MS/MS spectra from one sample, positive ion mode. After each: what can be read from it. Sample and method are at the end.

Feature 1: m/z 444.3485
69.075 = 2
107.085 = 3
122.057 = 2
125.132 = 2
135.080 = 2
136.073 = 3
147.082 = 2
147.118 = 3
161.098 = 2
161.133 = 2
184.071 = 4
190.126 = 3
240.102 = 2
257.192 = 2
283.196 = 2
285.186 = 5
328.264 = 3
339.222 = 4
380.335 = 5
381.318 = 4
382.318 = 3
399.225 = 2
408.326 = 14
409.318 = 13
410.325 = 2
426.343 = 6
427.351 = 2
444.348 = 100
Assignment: Tentative composition C28H46NO3+. It comes off at 428 s.

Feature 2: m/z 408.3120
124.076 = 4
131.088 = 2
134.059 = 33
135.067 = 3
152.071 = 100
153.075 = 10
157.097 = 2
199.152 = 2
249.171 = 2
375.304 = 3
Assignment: Tentative composition C24H42NO4+. It comes off at 462 s.

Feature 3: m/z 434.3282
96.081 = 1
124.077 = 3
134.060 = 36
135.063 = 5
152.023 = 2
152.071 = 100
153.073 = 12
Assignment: Ion C26H44NO4+, likely [M+H]+ of C26H43NO4; structure open. It comes off at 472 s.

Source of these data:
Source given for the study: food metagenome
MS platform: maXis
This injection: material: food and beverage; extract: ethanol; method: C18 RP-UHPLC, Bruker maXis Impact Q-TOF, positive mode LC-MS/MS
Study: Global Foodomics dataset 3500
